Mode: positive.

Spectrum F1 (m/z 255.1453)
{55.055, 9.2%} C4H7+|{60.056, 17.6%}|{70.066, 44.3%} C4H8N+|{72.082, 12.1%} C4H10N+|{81.034, 38.2%} C5H5O+|{84.045, 9.8%} C4H6NO+|{84.081, 29.7%} C5H10N+|{86.097, 8.6%} C5H12N+|{98.060, 9.4%} C5H8NO+|{100.076, 8.4%} C5H10NO+|{110.072, 16.6%} C5H8N3+|{114.055, 12.7%} C5H8NO2+|{114.103, 15.6%} C5H12N3+|{116.071, 22.7%} C5H10NO2+|{120.081, 11.8%} C8H10N+|{123.056, 7.4%} C6H7N2O+|{123.092, 77.8%} C7H11N2+|{129.102, 11.2%} C6H13N2O+|{136.075, 9.7%} C8H10NO+|{140.082, 31.1%} C6H10N3O+|{150.091, 30.6%} C9H12NO+|{156.077, 14.7%} C6H10N3O2+ loss of C5H9NO|{195.076, 12.7%} C9H11N2O3+ loss of C2H8N2|{195.112, 54.4%} C10H15N2O2+ loss of CH4N2O|{196.096, 100.0%} C10H14NO3+ loss of CH5N3|{209.129, 68.1%}|{218.118, 9.2%}|{236.128, 15.5%} C11H16N4O2+•
Assignment: Likely formula C11H18N4O3 ([M+H]+, ion C11H19N4O3+). (p = 0.77). Retention 29 s.

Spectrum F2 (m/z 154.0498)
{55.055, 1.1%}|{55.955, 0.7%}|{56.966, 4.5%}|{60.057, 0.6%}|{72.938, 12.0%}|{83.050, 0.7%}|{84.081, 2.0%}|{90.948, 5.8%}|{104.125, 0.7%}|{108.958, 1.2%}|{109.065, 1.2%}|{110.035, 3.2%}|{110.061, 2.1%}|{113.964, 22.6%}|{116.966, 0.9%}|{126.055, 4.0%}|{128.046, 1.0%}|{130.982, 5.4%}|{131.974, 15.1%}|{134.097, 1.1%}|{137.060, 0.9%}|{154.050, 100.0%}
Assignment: Reads as inorganic or metal-containing ion. (p = 0.80). Retention 32 s.

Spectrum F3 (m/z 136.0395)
{54.034, 2.2%} C3H4N+ loss of C4H2O2|{55.935, 5.7%}|{56.966, 10.6%}|{70.071, 2.1%}|{72.938, 4.0%}|{76.933, 2.2%}|{79.055, 3.2%}|{80.050, 34.8%} C5H6N+ loss of C2O2|{81.053, 2.3%}|{90.948, 3.4%}|{91.055, 13.8%}|{108.045, 51.6%} C6H6NO+ loss of CO|{109.065, 3.0%}|{117.960, 3.6%}|{119.049, 7.5%}|{125.961, 2.7%}|{126.055, 9.1%}|{136.039, 100.0%} C7H6NO2+ (precursor)
Assignment: Likely 5-Aminosalicylic acid, Nc1ccc(O)c(C(=O)O)c1 (C7H7NO3, [M+H-H2O]+). Class: Benzene and substituted derivatives. (p = 0.89). Retention 41 s.
Ranked candidates for C7H7NO3 [M+H-H2O]+: 5-Aminosalicylic acid, Nc1ccc(O)c(C(=O)O)c1 89%; none of these 11%

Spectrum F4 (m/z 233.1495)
{56.050, 7.3%} C3H6N+|{58.066, 4.1%} C3H8N+|{58.928, 1.3%}|{69.070, 1.5%}|{70.066, 2.7%}|{72.082, 3.1%}|{74.061, 100.0%} C3H8NO+|{84.045, 4.2%} C4H6NO+|{84.081, 1.3%}|{86.097, 27.9%} C5H12N+|{101.071, 5.3%} C4H9N2O+|{103.930, 1.3%}|{132.102, 36.1%} C6H14NO2+|{147.113, 1.4%}|{187.144, 23.4%} C9H19N2O2+ loss of CH2O2|{188.148, 2.0%}|{215.139, 4.9%} C10H19N2O3+ loss of H2O|{233.150, 10.6%} C10H21N2O4+ (precursor)
Assignment: Likely formula C10H20N2O4 ([M+H]+, ion C10H21N2O4+). Class: Carboxylic acids and derivatives. (p = 0.99). Retention 32 s.
Ranked candidates for C10H20N2O4 [M+H]+: Threonylleucine, CC(C)CC(NC(=O)C(N)C(C)O)C(=O)O 30%; Thr-Ile, CCC(C)C(NC(=O)C(N)C(C)O)C(=O)O 10%; none of these 60%

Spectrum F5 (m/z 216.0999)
{58.066, 5.9%} C3H8N+|{70.066, 15.4%} C4H8N+|{72.082, 6.4%} C4H10N+|{74.060, 7.3%} C3H8NO+|{84.081, 6.9%} C5H10N+|{86.097, 8.0%} C5H12N+|{116.071, 10.8%} C5H10NO2+|{121.065, 23.2%} C8H9O+ loss of C3H6NNaO|{157.026, 100.0%} C8H6NaO2+ loss of C3H9N|{196.194, 6.1%}|{198.077, 9.2%}|{216.100, 15.2%} C11H15NNaO2+ (precursor)
Assignment: Tentative composition C11H15NNaO2+. This scan alone may not settle the call. (p = 0.88). Retention 41 s.

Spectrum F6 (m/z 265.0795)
{56.050, 2.9%}|{70.066, 7.0%} C4H8N+|{84.045, 4.8%} C4H6NO+|{84.081, 21.2%} C5H10N+|{86.097, 8.6%} C5H12N+|{99.044, 3.3%}|{102.055, 4.0%} C4H8NO2+|{110.072, 3.3%}|{117.055, 11.3%} C5H9O3+|{122.072, 11.0%}|{129.103, 3.5%}|{130.050, 2.8%}|{130.087, 3.1%}|{139.036, 4.1%} C5H8NaO3+|{147.112, 2.6%}|{149.032, 53.3%} C5H6N2NaO2+|{150.077, 100.0%}|{191.168, 2.7%}|{194.050, 4.1%}|{199.008, 2.6%}|{200.128, 3.6%}|{228.124, 2.7%}|{241.998, 3.2%}|{246.134, 4.9%}|{265.079, 53.7%} C10H14N2NaO5+ (precursor)
Assignment: Likely Thymidine, Cc1cn(C2CC(O)C(CO)O2)c(=O)[nH]c1=O (C10H14N2O5, [M+Na]+). Class: Pyrimidine nucleosides. (p = 0.83). Retention 28 s.
Ranked candidates for C10H14N2O5 [M+Na]+: Thymidine, Cc1cn(C2CC(O)C(CO)O2)c(=O)[nH]c1=O 83%; none of these 17%

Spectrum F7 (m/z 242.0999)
{70.066, 1.4%} C4H8N+|{72.082, 1.0%} C4H10N+|{83.061, 12.6%}|{84.045, 3.1%} C4H6NO+|{84.081, 2.4%} C5H10N+|{86.097, 5.5%} C5H12N+|{100.077, 1.0%} C5H10NO+|{110.071, 1.3%}|{112.037, 9.6%} C3H7NNaO2+|{128.032, 0.6%} C3H7NNaO3+|{128.082, 0.9%}|{129.066, 1.7%}|{129.102, 3.0%}|{132.102, 1.5%} C6H14NO2+|{153.052, 10.0%} C6H10NaO3+ loss of C3H7NO2|{164.071, 0.7%} C9H10NO2+ loss of H7NaO3|{171.063, 0.8%} C6H12NaO4+ loss of C3H5NO|{183.112, 0.7%}|{194.079, 0.8%} C8H13NNaO3+ loss of CH4O2|{196.145, 4.9%}|{197.128, 2.4%}|{203.088, 0.6%}|{223.988, 0.6%}|{224.069, 0.9%}|{224.089, 11.0%} C9H15NNaO4+ loss of H2O|{225.092, 0.9%}|{225.159, 1.0%}|{242.100, 100.0%} C9H17NNaO5+ (precursor)
Assignment: Likely pantothenic acid, CC(C)(CO)C(O)C(=O)NCCC(=O)O (C9H17NO5, [M+Na]+). Class: Organooxygen compounds. (p = 0.87). Retention 31 s.
Ranked candidates for C9H17NO5 [M+Na]+: pantothenic acid, CC(C)(CO)C(O)C(=O)NCCC(=O)O 87%; none of these 13%

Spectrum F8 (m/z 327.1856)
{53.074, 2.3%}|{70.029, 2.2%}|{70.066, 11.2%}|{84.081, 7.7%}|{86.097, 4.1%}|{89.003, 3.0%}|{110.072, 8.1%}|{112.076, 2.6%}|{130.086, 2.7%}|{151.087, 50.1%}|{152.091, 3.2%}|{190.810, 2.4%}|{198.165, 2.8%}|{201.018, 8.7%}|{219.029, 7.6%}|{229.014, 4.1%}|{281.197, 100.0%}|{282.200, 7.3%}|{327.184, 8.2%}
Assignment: Tentative composition C14H24N5O4+. What was isolated is the M+1 isotope of that ion. Retention 29 s.

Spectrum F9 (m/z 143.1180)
{56.050, 1.9%}|{56.966, 2.1%}|{69.070, 4.2%} C5H9+ loss of C2H6N2O|{70.066, 1.2%}|{72.082, 3.3%}|{72.938, 1.3%}|{75.056, 2.9%}|{84.960, 19.5%}|{86.097, 100.0%} C5H12N+ loss of C2H3NO|{87.100, 2.4%}|{97.008, 2.4%}|{98.061, 2.3%}|{99.045, 18.1%}|{102.971, 5.1%}|{113.964, 1.9%}|{114.967, 1.3%}|{116.972, 2.4%}|{120.024, 9.9%}|{120.981, 4.1%}|{126.092, 1.1%}|{134.012, 1.1%}|{143.118, 2.3%} C7H15N2O+ (precursor)
Assignment: Likely formula C7H14N2O ([M+H]+, ion C7H15N2O+). (p = 0.88). Retention 35 s.

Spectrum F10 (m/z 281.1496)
{55.055, 25.6%} C4H7+|{59.966, 2.6%}|{70.066, 8.6%} C4H8N+|{72.081, 100.0%} C4H10N+|{83.050, 12.2%} C5H7O+|{84.081, 6.9%} C5H10N+|{86.097, 7.3%} C5H12N+|{101.060, 46.9%} C5H9O2+|{112.076, 4.7%} C6H10NO+|{120.081, 25.9%} C8H10N+|{121.084, 3.3%}|{129.102, 4.9%} C6H13N2O+|{135.092, 15.1%} C8H11N2+|{136.076, 12.8%} C8H10NO+|{150.059, 2.7%}|{151.087, 20.5%} C8H11N2O+|{163.087, 24.1%} C9H11N2O+|{163.123, 4.2%} C10H15N2+|{165.055, 5.2%} C9H9O3+|{181.097, 33.0%} C9H13N2O2+|{182.081, 17.8%} C9H12NO3+ loss of C5H9NO|{182.098, 2.6%}|{195.058, 3.5%}|{195.854, 2.9%}|{234.113, 3.1%}|{262.108, 4.2%}|{264.192, 3.3%}|{281.149, 89.0%} C14H21N2O4+ (precursor)
Assignment: Composition C14H21N2O4+; not identified further. Class: Carboxylic acids and derivatives. This scan alone may not settle the call. (p = 0.96). Retention 32 s.
Ranked candidates: C[N+](C)(C)CC(=O)NC(Cc1ccc(O)cc1)C(=O)O as [M]+ 30%; Val-Tyr, CC(C)C(N)C(=O)NC(Cc1ccc(O)cc1)C(=O)O as [M+H]+ 8%; none of these 62%

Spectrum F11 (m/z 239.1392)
{70.066, 8.3%} C4H8N+|{72.081, 4.7%} C4H10N+|{84.081, 9.8%} C5H10N+|{86.096, 3.7%} C5H12N+|{98.060, 3.5%} C5H8NO+|{101.060, 5.1%} C5H9O2+|{109.076, 3.6%} C6H9N2+|{110.071, 5.2%}|{119.049, 3.4%} C8H7O+|{123.092, 56.1%} C7H11N2+|{129.102, 8.0%} C6H13N2O+|{135.092, 9.0%} C8H11N2+|{136.076, 32.8%} C8H10NO+|{140.034, 3.6%} C6H6NO3+ loss of C6H13N|{150.115, 4.4%}|{165.055, 16.7%} C9H9O3+ loss of C3H10N2|{167.118, 4.3%} C9H15N2O+ loss of C3H4O2|{179.056, 4.0%}|{179.118, 3.7%} C10H15N2O+ loss of C2H4O2|{179.154, 23.4%}|{180.157, 5.1%}|{182.081, 15.5%} C9H12NO3+ loss of C3H7N|{193.097, 13.0%} C10H13N2O2+ loss of C2H6O|{193.133, 5.5%}|{195.112, 4.5%}|{221.175, 3.8%}|{224.091, 9.1%}|{239.138, 100.0%} C12H19N2O3+ (precursor)
Assignment: [M+H]+ of C12H18N2O3; a weak lead is NCCCNC(Cc1ccc(O)cc1)C(=O)O or something close to it. (p = 0.50). Retention 27 s.
Ranked candidates for C12H18N2O3 [M+H]+: NCCCNC(Cc1ccc(O)cc1)C(=O)O 38%; none of these 62%

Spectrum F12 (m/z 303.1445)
{60.056, 4.2%}|{70.066, 16.6%} C4H8N+|{72.081, 16.0%} C4H10N+|{74.061, 5.8%} C3H8NO+|{84.045, 4.8%} C4H6NO+|{84.081, 19.3%} C5H10N+|{86.097, 24.2%} C5H12N+|{105.915, 2.8%}|{110.072, 100.0%} C5H8N3+|{112.087, 3.2%}|{114.092, 4.0%} C6H12NO+|{116.071, 7.8%} C5H10NO2+|{117.878, 3.2%}|{129.102, 11.9%} C6H13N2O+|{130.077, 3.6%}|{130.087, 4.5%} C6H12NO2+|{135.852, 3.3%}|{138.066, 4.1%} C6H8N3O+|{143.118, 3.5%}|{147.113, 8.1%}|{156.077, 13.0%} C6H10N3O2+|{164.821, 3.7%}|{175.120, 6.6%}|{188.055, 12.4%}|{257.139, 7.0%}|{274.124, 4.0%}|{285.135, 7.8%} C15H17N4O2+ loss of H2O|{303.144, 11.4%} C15H19N4O3+ (precursor)
Assignment: Likely formula C15H18N4O3 ([M+H]+, ion C15H19N4O3+). Class: Carboxylic acids and derivatives. (p = 0.89). Retention 28 s.
Ranked candidates for C15H18N4O3 [M+H]+: Histidinyl-Phenylalanine, NC(Cc1cnc[nH]1)C(=O)NC(Cc1ccccc1)C(=O)O 16%; Phe-his, NC(Cc1ccccc1)C(=O)NC(Cc1cnc[nH]1)C(=O)O 6%; none of these 78%

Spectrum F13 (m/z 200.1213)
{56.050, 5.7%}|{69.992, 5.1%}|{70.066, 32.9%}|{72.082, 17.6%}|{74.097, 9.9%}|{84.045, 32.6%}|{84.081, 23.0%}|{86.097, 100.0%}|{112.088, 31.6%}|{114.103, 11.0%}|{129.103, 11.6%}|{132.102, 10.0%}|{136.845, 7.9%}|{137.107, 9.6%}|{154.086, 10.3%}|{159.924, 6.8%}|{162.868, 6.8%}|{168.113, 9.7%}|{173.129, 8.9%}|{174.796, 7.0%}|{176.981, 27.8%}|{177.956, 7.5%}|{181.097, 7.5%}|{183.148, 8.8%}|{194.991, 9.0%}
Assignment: Fragments with one fitting formula: 137.107 C8H13N2+, 86.097 C5H12N+, 84.081 C5H10N+, 74.097 C4H12N+, 70.066 C4H8N+. Possible markers: 86.097 (leucine or isoleucine immonium), 84.081 (lysine or pipecolate immonium), 70.066 (proline immonium). No confident formula. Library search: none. Retention 37 s.

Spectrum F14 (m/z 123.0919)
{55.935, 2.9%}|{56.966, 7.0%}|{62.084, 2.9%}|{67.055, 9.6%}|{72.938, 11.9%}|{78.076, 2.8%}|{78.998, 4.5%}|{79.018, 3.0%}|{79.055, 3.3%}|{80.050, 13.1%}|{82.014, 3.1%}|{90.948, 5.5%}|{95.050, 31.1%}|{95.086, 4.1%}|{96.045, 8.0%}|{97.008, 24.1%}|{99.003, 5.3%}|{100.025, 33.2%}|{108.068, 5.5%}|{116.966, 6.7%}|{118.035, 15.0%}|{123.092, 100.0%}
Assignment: Tentative composition C7H11N2+. May be an in-source fragment. Retention 33 s.

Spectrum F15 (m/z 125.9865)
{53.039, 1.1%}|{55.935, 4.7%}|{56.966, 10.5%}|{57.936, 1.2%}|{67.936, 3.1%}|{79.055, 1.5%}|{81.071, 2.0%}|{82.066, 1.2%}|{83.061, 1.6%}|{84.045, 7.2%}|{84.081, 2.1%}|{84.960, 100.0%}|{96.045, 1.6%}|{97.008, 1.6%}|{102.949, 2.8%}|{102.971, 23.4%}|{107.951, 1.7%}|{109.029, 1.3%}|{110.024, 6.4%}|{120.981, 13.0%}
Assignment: Reads as calcium adduct ion (CaC3H4NO2+). (p = 0.65). Retention 35 s.

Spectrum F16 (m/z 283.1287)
{56.050, 4.9%} C3H6N+|{70.066, 8.9%} C4H8N+|{72.081, 3.6%}|{74.061, 51.4%} C3H8NO+|{81.034, 4.7%} C5H5O+|{84.045, 3.4%}|{84.081, 11.9%} C5H10N+|{109.076, 3.0%}|{110.072, 4.3%}|{113.071, 3.1%}|{114.103, 3.7%}|{116.071, 3.7%}|{123.092, 13.5%} C7H11N2+|{129.102, 3.7%}|{136.062, 100.0%}|{136.076, 12.8%} C8H10NO+|{137.066, 3.8%}|{139.085, 3.4%}|{150.077, 4.4%} C5H12NO4+|{150.115, 3.9%}|{152.058, 3.7%}|{165.055, 13.2%} C9H9O3+|{167.082, 5.5%} C8H11N2O2+|{182.081, 26.2%} C9H12NO3+|{237.123, 10.2%} C12H17N2O3+ loss of CH2O2|{239.139, 14.2%} C12H19N2O3+ loss of CO2|{265.118, 6.6%} C13H17N2O4+ loss of H2O|{283.129, 58.7%} C13H19N2O5+ (precursor)
Assignment: Composition C13H19N2O5+; not identified further. Class: Carboxylic acids and derivatives. (p = 0.99). Retention 27 s.

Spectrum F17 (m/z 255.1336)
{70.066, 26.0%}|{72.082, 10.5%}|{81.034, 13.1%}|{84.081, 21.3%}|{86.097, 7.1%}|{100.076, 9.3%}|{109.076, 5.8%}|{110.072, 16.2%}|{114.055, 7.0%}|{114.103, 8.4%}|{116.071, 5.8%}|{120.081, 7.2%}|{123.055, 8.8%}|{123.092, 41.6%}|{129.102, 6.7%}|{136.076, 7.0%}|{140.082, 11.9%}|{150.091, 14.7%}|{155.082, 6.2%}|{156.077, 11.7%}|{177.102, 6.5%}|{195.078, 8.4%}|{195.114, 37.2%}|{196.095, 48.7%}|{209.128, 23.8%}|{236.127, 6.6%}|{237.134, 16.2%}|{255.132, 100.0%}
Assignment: Mass differences fit CH2O2 to 209.128, C2H4O2 to 195.114, C5H8O4 to 123.092, C6H10O4 to 109.076. Fragments with one fitting formula: 155.082 C7H11N2O2+, 136.076 C8H10NO+, 129.102 C6H13N2O+, 123.092 C7H11N2+, 120.081 C8H10N+, 116.071 C5H10NO2+, 114.103 C5H12N3+, 114.055 C5H8NO2+, 110.072 C5H8N3+, 109.076 C6H9N2+, 100.076 C5H10NO+, 86.097 C5H12N+, 84.081 C5H10N+, 81.034 C5H5O+, 72.082 C4H10N+, 70.066 C4H8N+. Possible markers: 110.072 (histidine immonium), 84.081 (lysine or pipecolate immonium), 70.066 (proline immonium). No confident formula. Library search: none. Retention 28 s.

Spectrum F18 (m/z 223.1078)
{55.055, 7.9%} C4H7+|{56.966, 5.7%}|{66.080, 4.3%}|{70.066, 4.7%} C4H8N+|{84.961, 5.4%}|{101.060, 20.0%} C5H9O2+|{120.081, 100.0%} C8H10N+|{123.092, 22.8%} C7H11N2+|{137.107, 6.3%} C8H13N2+ loss of C3H2O3|{163.123, 6.9%}|{166.087, 67.6%} C9H12NO2+ loss of C2H3NO|{177.102, 14.0%} C10H13N2O+ loss of CH2O2|{179.014, 5.7%}|{179.149, 5.4%}|{208.218, 5.4%}
Assignment: [M+H]+ of C11H14N2O3; probably Glycyl-phenylalanine, NCC(=O)NC(Cc1ccccc1)C(=O)O or a near isomer. Class: Carboxylic acids and derivatives. (p = 0.89). Retention 47 s.
Ranked candidates for C11H14N2O3 [M+H]+: Glycyl-phenylalanine, NCC(=O)NC(Cc1ccccc1)C(=O)O 89%; none of these 11%

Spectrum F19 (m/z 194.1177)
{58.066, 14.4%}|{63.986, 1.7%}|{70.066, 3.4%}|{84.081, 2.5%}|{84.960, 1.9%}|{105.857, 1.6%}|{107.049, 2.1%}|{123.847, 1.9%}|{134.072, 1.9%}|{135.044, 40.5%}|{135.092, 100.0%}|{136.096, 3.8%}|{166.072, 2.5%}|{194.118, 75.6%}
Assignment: Tentative composition C11H16NO2+. Retention 37 s.

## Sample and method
Organism or sample type: Rattus norvegicus
Instrument: Q Exactive
Study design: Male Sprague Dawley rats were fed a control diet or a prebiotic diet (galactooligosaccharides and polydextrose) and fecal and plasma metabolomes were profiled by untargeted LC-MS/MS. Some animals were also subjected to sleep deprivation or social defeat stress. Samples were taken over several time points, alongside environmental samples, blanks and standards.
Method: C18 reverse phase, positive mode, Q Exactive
Strain: Sprague Dawley
Latitude and longitude as deposited: 42.06 N, 87.67 W
Extract: methanol-water methanol-water (1:1)
Sleep: sleep deprivation
Time: time point 3
Material: feces
Treatment: control diet
Project: ONR Primary - Stool and Plasma
Tags: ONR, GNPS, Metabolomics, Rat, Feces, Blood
